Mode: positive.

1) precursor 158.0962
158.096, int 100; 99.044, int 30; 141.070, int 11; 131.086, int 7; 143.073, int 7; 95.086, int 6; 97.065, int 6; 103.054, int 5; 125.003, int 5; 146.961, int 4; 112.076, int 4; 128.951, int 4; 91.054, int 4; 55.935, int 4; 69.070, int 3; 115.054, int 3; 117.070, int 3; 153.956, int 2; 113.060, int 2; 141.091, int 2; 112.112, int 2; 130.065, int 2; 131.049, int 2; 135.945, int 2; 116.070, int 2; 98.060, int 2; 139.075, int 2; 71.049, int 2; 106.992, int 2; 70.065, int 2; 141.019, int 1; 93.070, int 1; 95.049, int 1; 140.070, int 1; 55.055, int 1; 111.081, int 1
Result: Best ion formula, uncertain: C11H12N+. Eluted at 3.9 min.

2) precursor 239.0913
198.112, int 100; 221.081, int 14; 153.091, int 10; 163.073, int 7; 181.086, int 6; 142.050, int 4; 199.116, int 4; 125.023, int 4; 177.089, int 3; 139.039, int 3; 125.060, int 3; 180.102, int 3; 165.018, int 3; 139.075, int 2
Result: C12H15O5+; most likely C12H14O5 as [M+H]+. No structure assigned. Some main peaks are unassigned, so the spectrum may be mixed. Eluted at 3.9 min.

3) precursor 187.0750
141.070, int 100 <C11H9+ (CH2O2 lost)>; 169.065, int 75 <C12H9O+ (H2O lost)>; 187.075, int 67 <C12H11O2+ (precursor)>; 57.070, int 56; 102.091, int 48; 102.055, int 46; 143.086, int 35 <C11H11+ (CO2 lost)>; 85.028, int 28 <C4H5O2+>; 128.062, int 21 <C10H8+•>; 159.080, int 19 <C11H11O+ (CO lost)>; 123.080, int 18; 151.073, int 17; 88.022, int 15; 118.065, int 15; 81.070, int 13; 145.065, int 11 <C10H9O+ (C2H2O lost)>; 163.073, int 10; 109.101, int 9; 141.127, int 9; 131.086, int 9 <C10H11+ (C2O2 lost)>; 85.065, int 8; 95.085, int 8; 123.117, int 8; 142.073, int 7; 146.060, int 7; 158.096, int 6; 145.101, int 6; 170.068, int 6; 168.110, int 6; 67.054, int 6 <C5H7+>; 91.054, int 5 <C7H7+ (C5H4O2 lost)>; 159.116, int 5; 103.095, int 5; 58.074, int 5; 83.086, int 5; 133.101, int 4
Result: C12H11O2+; most likely C12H10O2 as [M+H]+. No structure assigned. Confidence 0.82. Eluted at 3.9 min.

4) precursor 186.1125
57.070, int 100 <C4H9+>; 102.091, int 93 <C5H12NO+ (C4H4O2 lost)>; 102.055, int 87 <C4H8NO2+ (C5H8O lost)>; 167.107, int 50; 85.028, int 48 <C4H5O2+>; 141.070, int 38; 81.070, int 22 <C6H9+>; 169.064, int 21; 151.033, int 19; 159.081, int 18; 125.096, int 15 <C8H13O+ (CH3NO2 lost)>; 139.112, int 15; 121.101, int 14; 143.085, int 14; 158.097, int 14; 85.065, int 13 <C5H9O+>; 123.080, int 13 <C8H11O+ (CH5NO2 lost)>; 93.070, int 11 <C7H9+ (C2H7NO3 lost)>; 168.110, int 11; 107.086, int 11 <C8H11+ (CH5NO3 lost)>; 140.079, int 10; 88.022, int 10; 67.054, int 9 <C5H7+>; 142.028, int 9; 111.044, int 9 <C6H7O2+ (C3H9NO lost)>; 69.070, int 9 <C5H9+>; 168.074, int 9; 126.063, int 8; 123.117, int 8; 125.060, int 8 <C7H9O2+ (C2H7NO lost)>; 71.049, int 7 <C4H7O+>; 145.065, int 7; 109.101, int 7 <C8H13+ (CH3NO3 lost)>; 95.086, int 7 <C7H11+ (C2H5NO3 lost)>; 151.075, int 7 <C9H11O2+ (H2O + NH3 lost)>; 149.096, int 6
Result: C9H16NO3+; most likely C9H15NO3 as [M+H]+. No structure assigned. Confidence 0.79. Eluted at 3.9 min.
Structure candidates for C9H15NO3 [M+H]+, most likely first: CC(=O)CC(=O)NC(=O)CC(C)C (in silico) (7%) | 2-methyl-N-(3-oxobutanoyl)butanamide, CCC(C)C(=O)NC(=O)CC(C)=O (6%) | N-(3-oxobutanoyl)pentanamide, CCCCC(=O)NC(=O)CC(C)=O (4%) | something else (83%)

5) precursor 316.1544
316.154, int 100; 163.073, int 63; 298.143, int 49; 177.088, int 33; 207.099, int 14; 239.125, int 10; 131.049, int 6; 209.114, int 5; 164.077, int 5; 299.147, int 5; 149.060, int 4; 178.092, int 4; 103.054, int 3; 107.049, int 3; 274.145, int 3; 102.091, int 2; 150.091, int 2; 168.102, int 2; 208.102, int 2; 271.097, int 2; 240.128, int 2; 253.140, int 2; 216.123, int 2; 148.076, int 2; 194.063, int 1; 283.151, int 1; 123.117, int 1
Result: C18H22NO4+; most likely C18H21NO4 as [M+H]+. No structure assigned. Eluted at 3.9 min.

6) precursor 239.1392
198.112, int 100 <C10H16NO3+ (C2H3N lost)>; 163.073, int 18; 153.091, int 10 <C9H13O2+ (C3H6N2O lost)>; 181.086, int 6 <C10H13O3+ (C2H6N2 lost)>; 199.116, int 6; 142.050, int 4 <C6H8NO3+ (C6H11N lost)>; 125.023, int 4 <C6H5O3+>; 221.081, int 4; 139.039, int 3; 177.088, int 3; 125.060, int 3; 180.102, int 3; 139.075, int 3
Result: Best ion formula, uncertain: C12H19N2O3+. Confidence 0.87. Eluted at 3.9 min.

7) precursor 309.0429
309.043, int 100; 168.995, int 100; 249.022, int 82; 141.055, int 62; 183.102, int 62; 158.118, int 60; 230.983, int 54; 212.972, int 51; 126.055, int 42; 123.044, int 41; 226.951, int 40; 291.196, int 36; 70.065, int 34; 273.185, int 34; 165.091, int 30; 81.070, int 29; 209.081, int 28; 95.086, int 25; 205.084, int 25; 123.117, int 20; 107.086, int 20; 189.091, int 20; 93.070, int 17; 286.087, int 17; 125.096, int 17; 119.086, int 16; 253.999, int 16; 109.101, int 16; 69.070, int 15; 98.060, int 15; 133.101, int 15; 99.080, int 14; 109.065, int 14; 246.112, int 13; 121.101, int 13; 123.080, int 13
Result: Losses from the precursor: C2H4O2 to 249.022. Fragments with one fitting formula: 141.055 C7H9O3+, 123.080 C8H11O+, 123.044 C7H7O2+, 119.086 C9H11+, 109.065 C7H9O+, 107.086 C8H11+, 99.080 C6H11O+, 98.060 C5H8NO+, 95.086 C7H11+, 93.070 C7H9+, 81.070 C6H9+, 70.065 C4H8N+, 69.070 C5H9+. Possible markers: 70.065 (proline immonium). Formula: undetermined. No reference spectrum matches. Eluted at 3.9 min.

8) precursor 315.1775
163.073, int 100 <C6H7N6+>; 177.088, int 54; 207.099, int 24; 239.125, int 18 <C9H15N6O2+ (C3H8O2 lost)>; 298.144, int 14; 209.115, int 9 <C8H13N6O+>; 149.060, int 5; 271.097, int 4; 273.146, int 3; 164.077, int 3; 253.141, int 3; 283.152, int 3; 178.092, int 2
Result: Best ion formula, uncertain: C12H23N6O4+. Another ion of the same compound would help confirm this. Confidence 0.90. Eluted at 3.9 min.

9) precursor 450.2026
158.097, int 100 <C11H12N+>; 204.102, int 57 <C12H14NO2+>; 187.075, int 34 <C12H11O2+>; 201.102, int 31 <C12H13N2O+>; 188.070, int 22 <C11H10NO2+>; 118.065, int 18 <C8H8N+>; 203.070, int 18 <C12H11O3+>; 229.097, int 14 <C13H13N2O2+>; 169.065, int 13 <C12H9O+>; 117.070, int 10 <C9H9+>; 159.092, int 10 <C10H11N2+>; 247.108, int 9 <C13H15N2O3+>; 143.085, int 9 <C11H11+>; 141.070, int 8 <C11H9+>; 204.074, int 8; 206.081, int 7 <C11H12NO3+>; 160.076, int 7 <C10H10NO+>; 189.074, int 6; 159.101, int 5; 176.107, int 4 <C11H14NO+>; 164.071, int 4 <C9H10NO2+>; 185.060, int 4 <C12H9O2+>; 200.107, int 4; 202.105, int 4; 119.068, int 4; 205.103, int 4; 209.081, int 3; 146.060, int 3; 119.049, int 3; 130.065, int 3; 163.073, int 3; 207.083, int 3; 118.073, int 2; 174.091, int 2; 224.035, int 2; 390.134, int 2
Result: Best ion formula, uncertain: C25H28N3O5+. Confidence 0.86. Eluted at 3.9 min.

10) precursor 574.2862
216.123, int 100 <C10H18NO4+>; 159.065, int 86 <C7H11O4+>; 360.165, int 65 <C16H26NO8+>; 574.286, int 50 <C27H44NO12+ (precursor)>; 123.117, int 41 <C9H15+>; 81.070, int 15 <C6H9+>; 99.044, int 15 <C5H7O2+>; 84.081, int 14 <C5H10N+>; 115.039, int 12 <C5H7O3+>; 102.091, int 11 <C5H12NO+>; 361.168, int 5; 217.126, int 5; 176.092, int 5 <C7H14NO4+>; 145.050, int 5 <C6H9O4+>; 242.139, int 4 <C12H20NO4+>; 320.134, int 4; 386.181, int 3; 160.068, int 3; 95.086, int 3; 298.202, int 3; 67.054, int 2; 124.120, int 2
Result: Best ion formula, uncertain: C27H44NO12+. Confidence 0.78. Eluted at 4.0 min.

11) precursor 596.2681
84.081, int 100 <C5H10N+>; 298.201, int 94 <C16H28NO4+>; 596.267, int 57 <C27H43NNaO12+ (precursor)>; 166.159, int 49 <C11H20N+>; 442.244, int 41 <C22H36NO8+>; 123.117, int 31 <C9H15+>; 299.073, int 10 <C11H16NaO8+>; 110.097, int 9 <C7H12N+>; 299.204, int 8; 159.065, int 5 <C7H11O4+>; 81.070, int 4 <C6H9+>; 443.249, int 4; 242.138, int 3; 216.124, int 3; 475.225, int 3; 167.163, int 3; 337.158, int 3; 145.049, int 3; 115.039, int 3; 249.107, int 2; 85.084, int 2; 124.120, int 2
Result: Best ion formula, uncertain: C27H43NNaO12+. Another ion of the same compound would help confirm this. Confidence 0.76. Eluted at 4.0 min.

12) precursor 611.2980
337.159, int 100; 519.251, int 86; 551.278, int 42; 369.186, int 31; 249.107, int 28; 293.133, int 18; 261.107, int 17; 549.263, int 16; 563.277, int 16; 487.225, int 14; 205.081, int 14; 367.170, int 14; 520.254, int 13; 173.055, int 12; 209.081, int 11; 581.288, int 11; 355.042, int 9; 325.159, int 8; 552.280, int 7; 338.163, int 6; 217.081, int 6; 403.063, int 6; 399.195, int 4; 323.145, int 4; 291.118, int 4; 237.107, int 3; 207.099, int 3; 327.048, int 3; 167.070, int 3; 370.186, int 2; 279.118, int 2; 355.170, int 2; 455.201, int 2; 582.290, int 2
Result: Losses from the precursor: CH2O to 581.288, C2H4O2 to 551.278. Formula: undetermined. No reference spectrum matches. Eluted at 4.0 min.

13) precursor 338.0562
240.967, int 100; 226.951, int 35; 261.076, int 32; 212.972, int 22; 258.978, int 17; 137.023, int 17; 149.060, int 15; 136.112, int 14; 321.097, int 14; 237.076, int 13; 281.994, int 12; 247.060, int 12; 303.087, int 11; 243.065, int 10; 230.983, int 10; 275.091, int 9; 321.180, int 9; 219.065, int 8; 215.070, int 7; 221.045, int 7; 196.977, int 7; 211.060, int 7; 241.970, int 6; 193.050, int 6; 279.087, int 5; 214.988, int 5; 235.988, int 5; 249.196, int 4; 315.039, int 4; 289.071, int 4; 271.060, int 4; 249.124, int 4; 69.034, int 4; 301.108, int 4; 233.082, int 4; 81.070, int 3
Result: Likely inorganic or metal-containing ion. A better scan would help confirm this. Confidence 0.78. Eluted at 4.0 min.

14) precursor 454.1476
216.063, int 100 <C10H11NNaO3+>; 454.146, int 75 <C22H25NNaO8+ (precursor)>; 279.084, int 52 <C12H16NaO6+>; 422.121, int 37 <C21H21NNaO7+ (CH4O lost)>; 249.124, int 27 <C16H18NaO+>; 184.037, int 14 <C9H7NNaO2+>; 263.090, int 12 <C12H16NaO5+>; 209.081, int 12 <C11H13O4+>; 370.089, int 11 <C17H17NNaO7+ (C5H8O lost)>; 413.265, int 10; 338.064, int 9 <C16H13NNaO6+>; 118.065, int 8 <C8H8N+>; 187.075, int 8 <C12H11O2+>; 188.071, int 8 <C11H10NO2+>; 281.130, int 7; 217.067, int 6; 280.087, int 6; 423.125, int 6; 285.215, int 5; 221.129, int 5; 221.081, int 5 <C12H13O4+>; 247.109, int 4 <C16H16NaO+>; 233.116, int 4; 206.081, int 4; 81.070, int 4; 157.026, int 4; 163.073, int 4; 426.086, int 3; 165.089, int 3; 232.096, int 3; 151.073, int 3; 121.039, int 3; 116.070, int 3; 205.010, int 3; 250.127, int 3; 69.034, int 3
Result: Best ion formula, uncertain: C22H25NNaO8+. Another ion of the same compound would help confirm this. Confidence 0.62. Eluted at 4.0 min.

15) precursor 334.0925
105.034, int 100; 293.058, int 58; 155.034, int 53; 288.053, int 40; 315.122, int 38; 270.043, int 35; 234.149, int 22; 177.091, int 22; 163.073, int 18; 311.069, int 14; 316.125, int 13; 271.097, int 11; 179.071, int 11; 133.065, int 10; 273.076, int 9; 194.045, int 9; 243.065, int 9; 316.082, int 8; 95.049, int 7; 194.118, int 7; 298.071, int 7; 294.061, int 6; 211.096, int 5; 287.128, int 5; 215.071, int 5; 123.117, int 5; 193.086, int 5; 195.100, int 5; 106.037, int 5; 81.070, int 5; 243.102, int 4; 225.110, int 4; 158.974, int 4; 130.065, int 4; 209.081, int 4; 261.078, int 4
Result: Fragments with one fitting formula: 155.034 C7H7O4+, 123.117 C9H15+, 95.049 C6H7O+. Formula: undetermined. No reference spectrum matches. Eluted at 4.0 min.

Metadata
Sample origin: Alternaria
Acquired on: Q Exactive
Method: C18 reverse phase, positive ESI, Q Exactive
Time: 3 weeks
Material: fungal culture extract
Extract: ethyl acetate
Dataset: Chemical and Genetic Fungal Diversity
Keywords: LCMS, ALTERNARIA
Accession: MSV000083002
